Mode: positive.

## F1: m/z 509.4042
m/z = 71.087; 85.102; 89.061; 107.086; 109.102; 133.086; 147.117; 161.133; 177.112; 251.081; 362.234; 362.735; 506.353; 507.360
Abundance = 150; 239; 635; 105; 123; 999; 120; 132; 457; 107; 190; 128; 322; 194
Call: Ion C27H57O8+, likely [M+H]+ of C27H56O8; structure open. This scan alone may not settle the call. Confidence 0.77. Elutes at 7.4 min.
Candidates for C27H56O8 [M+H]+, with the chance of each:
  CCCCCCCCCCCCCOCCOCCOCCOCCOCCOCCOCCO 0.10
  CC(C)CCCCCCCCCCOCCOCCOCCOCCOCCOCCOCCO 0.06
  none of these 0.84
Fragment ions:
  161.133: C12H17+
  147.117: C11H15+
  109.102: C8H13+
  107.086: C8H11+
  85.102: C6H13+
  71.087: C5H11+

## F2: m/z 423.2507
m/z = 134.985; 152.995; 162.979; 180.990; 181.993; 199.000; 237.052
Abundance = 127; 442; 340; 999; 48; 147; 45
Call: [M+H]+ of C20H39O7P; best candidate, uncertain: dibutyl 2-dibutoxyphosphorylbutanedioate, CCCCOC(=O)CC(C(=O)OCCCC)P(=O)(OCCCC)OCCCC. This scan alone may not settle the call. Confidence 0.56. Elutes at 7.4 min.
Candidates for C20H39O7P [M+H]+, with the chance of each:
  dibutyl 2-dibutoxyphosphorylbutanedioate, CCCCOC(=O)CC(C(=O)OCCCC)P(=O)(OCCCC)OCCCC 0.56
  none of these 0.44
Fragment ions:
  237.052: C8H14O6P+
  199.000: C4H8O7P+
  180.990: C4H6O6P+
  162.979: C4H4O5P+
  152.995: C3H6O5P+
  134.985: C3H4O4P+

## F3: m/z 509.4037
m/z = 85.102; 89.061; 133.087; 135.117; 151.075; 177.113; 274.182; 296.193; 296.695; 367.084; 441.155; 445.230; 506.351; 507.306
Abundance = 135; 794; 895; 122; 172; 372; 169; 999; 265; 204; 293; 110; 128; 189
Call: Ion C27H57O8+, likely [M+H]+ of C27H56O8; structure open. This scan alone may not settle the call. Confidence 0.79. Elutes at 7.5 min.
Candidates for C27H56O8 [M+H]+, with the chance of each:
  CCCCCCCCCCCCCOCCOCCOCCOCCOCCOCCOCCO 0.10
  CC(C)CCCCCCCCCCOCCOCCOCCOCCOCCOCCOCCO 0.06
  none of these 0.84
Fragment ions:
  151.075: C9H11O2+
  135.117: C10H15+
  85.102: C6H13+

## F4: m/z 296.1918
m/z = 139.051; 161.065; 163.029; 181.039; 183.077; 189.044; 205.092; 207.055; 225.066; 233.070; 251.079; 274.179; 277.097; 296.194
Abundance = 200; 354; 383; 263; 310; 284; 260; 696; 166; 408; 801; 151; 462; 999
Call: Formula: undetermined. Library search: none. Elutes at 7.5 min.

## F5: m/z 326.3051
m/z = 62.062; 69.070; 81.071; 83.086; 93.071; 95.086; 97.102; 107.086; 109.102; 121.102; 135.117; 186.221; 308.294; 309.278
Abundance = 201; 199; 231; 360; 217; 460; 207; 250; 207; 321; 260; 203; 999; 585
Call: Tentatively the lipid NAE 18:1 (C20H39NO2, [M+H]+). Confidence 0.51. Elutes at 7.6 min.
Fragment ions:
  309.278: C20H37O2+
  308.294: C20H38NO+
  186.221: C12H28N+
  135.117: C10H15+
  121.102: C9H13+
  109.102: C8H13+
  107.086: C8H11+
  97.102: C7H13+
  95.086: C7H11+
  93.071: C7H9+
  83.086: C6H11+
  81.071: C6H9+
  69.070: C5H9+
  62.062: C2H8NO+

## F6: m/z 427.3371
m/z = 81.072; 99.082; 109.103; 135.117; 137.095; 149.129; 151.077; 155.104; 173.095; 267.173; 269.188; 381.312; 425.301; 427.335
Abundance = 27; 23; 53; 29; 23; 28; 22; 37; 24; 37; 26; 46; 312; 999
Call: Fragments with one fitting formula: 109.103 C8H13+, 81.072 C6H9+. Formula: undetermined. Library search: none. Elutes at 8.0 min.

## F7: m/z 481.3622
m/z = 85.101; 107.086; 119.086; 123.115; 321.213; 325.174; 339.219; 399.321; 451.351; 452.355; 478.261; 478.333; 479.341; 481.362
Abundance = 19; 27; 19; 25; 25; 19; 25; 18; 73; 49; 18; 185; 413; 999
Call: Mass differences fit CH2O to 451.351. Fragments with one fitting formula: 107.086 C8H11+. Formula: undetermined. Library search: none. Elutes at 8.1 min.

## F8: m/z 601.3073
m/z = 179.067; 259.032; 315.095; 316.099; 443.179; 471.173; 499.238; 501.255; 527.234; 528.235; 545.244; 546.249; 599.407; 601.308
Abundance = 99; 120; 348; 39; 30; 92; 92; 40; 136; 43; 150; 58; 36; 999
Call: Ion C28H51NaO10P+, likely [M+Na]+ of C28H51O10P; structure open. Elutes at 8.1 min.

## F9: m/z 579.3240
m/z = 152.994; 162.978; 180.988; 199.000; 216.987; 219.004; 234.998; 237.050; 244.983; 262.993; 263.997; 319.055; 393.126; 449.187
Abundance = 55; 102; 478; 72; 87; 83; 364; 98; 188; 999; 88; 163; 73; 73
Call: Tentative composition C28H52O10P+. Elutes at 8.2 min.

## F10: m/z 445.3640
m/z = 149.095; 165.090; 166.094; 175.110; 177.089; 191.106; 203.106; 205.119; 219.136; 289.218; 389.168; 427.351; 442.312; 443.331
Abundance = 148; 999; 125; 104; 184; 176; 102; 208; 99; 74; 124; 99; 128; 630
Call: Composition C29H49O3+; not identified further. This scan alone may not settle the call. Elutes at 8.2 min.

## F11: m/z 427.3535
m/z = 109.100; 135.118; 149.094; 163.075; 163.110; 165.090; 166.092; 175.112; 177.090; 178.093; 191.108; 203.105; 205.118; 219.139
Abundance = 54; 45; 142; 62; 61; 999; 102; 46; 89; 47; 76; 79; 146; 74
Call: Tentative composition C29H47O2+. This ion alone may not settle the call. Confidence 0.54. Elutes at 8.2 min.
Fragment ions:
  219.139: C14H19O2+
  203.105: C13H15O2+
  191.108: C12H15O2+
  177.090: C11H13O2+
  175.112: C12H15O+
  165.090: C10H13O2+
  163.075: C10H11O2+
  135.118: C10H15+
  109.100: C8H13+

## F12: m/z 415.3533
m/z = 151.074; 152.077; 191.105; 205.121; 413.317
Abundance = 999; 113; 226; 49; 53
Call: Tentative composition C28H47O2+. Class: Prenol lipids. Confidence 0.87. Elutes at 8.6 min.
Candidates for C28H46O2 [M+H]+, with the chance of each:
  CC(C)=CCCC(C)CCCC(C)CCCC1(C)CCc2cc(O)c(C)c(C)c2O1 0.28
  CC(C)=CCCC(C)CCCC(C)CCCC1(C)CCc2c(C)c(O)cc(C)c2O1 0.13
  none of these 0.59
Fragment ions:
  205.121: C13H17O2+
  151.074: C9H11O2+

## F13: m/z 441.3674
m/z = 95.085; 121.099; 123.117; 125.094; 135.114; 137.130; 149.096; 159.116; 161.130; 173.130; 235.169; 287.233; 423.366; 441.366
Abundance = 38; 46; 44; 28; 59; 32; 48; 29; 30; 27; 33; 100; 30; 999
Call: Candidate ion formulas, none certain: C25H49N2O4+, score 0.34. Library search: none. Elutes at 8.9 min.

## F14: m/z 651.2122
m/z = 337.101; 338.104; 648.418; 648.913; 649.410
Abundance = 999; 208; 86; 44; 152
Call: Candidate ion formulas, none certain: C27H39O18+, score 0.13. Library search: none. Elutes at 8.9 min.

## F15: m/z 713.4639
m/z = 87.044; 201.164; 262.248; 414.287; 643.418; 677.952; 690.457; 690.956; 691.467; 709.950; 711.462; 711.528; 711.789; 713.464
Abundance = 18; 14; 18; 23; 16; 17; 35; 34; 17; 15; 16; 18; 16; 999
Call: Fragments with one fitting formula: 87.044 C4H7O2+. Formula: undetermined. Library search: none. Elutes at 9.4 min.

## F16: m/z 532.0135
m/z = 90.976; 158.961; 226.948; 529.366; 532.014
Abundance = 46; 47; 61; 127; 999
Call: Likely inorganic or metal-containing ion. Confidence 0.80. Elutes at 9.5 min.

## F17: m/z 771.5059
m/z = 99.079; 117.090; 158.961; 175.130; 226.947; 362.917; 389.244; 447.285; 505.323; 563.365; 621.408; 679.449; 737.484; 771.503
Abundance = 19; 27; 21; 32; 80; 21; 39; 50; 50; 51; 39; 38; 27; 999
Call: Formula: undetermined. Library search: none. Elutes at 9.7 min.

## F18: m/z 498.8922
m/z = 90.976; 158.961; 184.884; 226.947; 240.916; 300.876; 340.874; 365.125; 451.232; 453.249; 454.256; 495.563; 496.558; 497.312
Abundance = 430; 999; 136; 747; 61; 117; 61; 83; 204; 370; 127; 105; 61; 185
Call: Likely inorganic or metal-containing ion. Confidence 0.80. Elutes at 9.7 min.

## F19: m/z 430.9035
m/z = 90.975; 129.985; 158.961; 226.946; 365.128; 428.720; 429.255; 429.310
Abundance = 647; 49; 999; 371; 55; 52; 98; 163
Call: Likely inorganic or metal-containing ion. Confidence 0.80. Elutes at 10.0 min.

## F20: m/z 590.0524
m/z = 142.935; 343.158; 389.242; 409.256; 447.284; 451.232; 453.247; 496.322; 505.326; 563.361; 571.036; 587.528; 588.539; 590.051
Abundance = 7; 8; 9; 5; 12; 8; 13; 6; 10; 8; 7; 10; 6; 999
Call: Likely inorganic or metal-containing ion. This scan alone may not settle the call. Confidence 0.65. Elutes at 10.2 min.

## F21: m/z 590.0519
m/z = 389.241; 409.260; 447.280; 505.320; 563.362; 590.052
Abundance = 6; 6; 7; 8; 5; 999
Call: Likely inorganic or metal-containing ion. This scan alone may not settle the call. Confidence 0.70. Elutes at 10.2 min.

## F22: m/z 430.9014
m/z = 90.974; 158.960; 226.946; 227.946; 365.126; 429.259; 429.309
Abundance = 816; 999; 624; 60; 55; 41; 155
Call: Likely inorganic or metal-containing ion. Confidence 0.80. Elutes at 10.5 min.

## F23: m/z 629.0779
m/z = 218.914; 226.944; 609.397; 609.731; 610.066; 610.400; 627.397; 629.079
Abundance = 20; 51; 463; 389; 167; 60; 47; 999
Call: Likely inorganic or metal-containing ion. This scan alone may not settle the call. Confidence 0.67. Elutes at 10.6 min.

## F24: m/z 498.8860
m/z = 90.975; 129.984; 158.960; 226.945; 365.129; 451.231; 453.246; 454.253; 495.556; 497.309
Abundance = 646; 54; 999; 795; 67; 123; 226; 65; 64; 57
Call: Likely inorganic or metal-containing ion. This scan alone may not settle the call. Confidence 0.72. Elutes at 10.8 min.

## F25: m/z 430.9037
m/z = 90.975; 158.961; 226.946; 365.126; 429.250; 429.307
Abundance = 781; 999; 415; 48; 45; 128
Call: Likely inorganic or metal-containing ion. Confidence 0.80. Elutes at 11.1 min.

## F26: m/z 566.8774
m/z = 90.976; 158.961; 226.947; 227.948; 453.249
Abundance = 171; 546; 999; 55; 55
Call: Likely inorganic or metal-containing ion. Confidence 0.80. Elutes at 11.2 min.

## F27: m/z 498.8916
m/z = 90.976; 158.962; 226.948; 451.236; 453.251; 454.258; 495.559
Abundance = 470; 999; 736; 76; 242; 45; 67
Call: Likely inorganic or metal-containing ion. Confidence 0.80. Elutes at 11.3 min.

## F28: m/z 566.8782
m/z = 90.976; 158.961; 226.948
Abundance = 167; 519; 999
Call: Likely inorganic or metal-containing ion. Confidence 0.80. Elutes at 11.4 min.

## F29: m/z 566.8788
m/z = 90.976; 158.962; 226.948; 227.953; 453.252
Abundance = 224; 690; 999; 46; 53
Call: Likely inorganic or metal-containing ion. Confidence 0.80. Elutes at 11.5 min.

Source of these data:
Source: Homo sapiens
Acquired on: impact
Study design: Fecal metabolomics of children and adolescents with type 1 diabetes compared with healthy controls. Stool extracts were analysed by untargeted LC-MS/MS, with solvent, resuspension and no-injection blanks and standard mixes as controls.
Sample metadata: method: C18 reverse phase, positive ESI, Bruker Maxis Impact; clinical group: healthy; material: feces; extract: methanol-water (1:1)
Study: SEED Grants - - Fecal
Keywords: GNPS, SEED Grants, Metabolomics, Fecal
Repository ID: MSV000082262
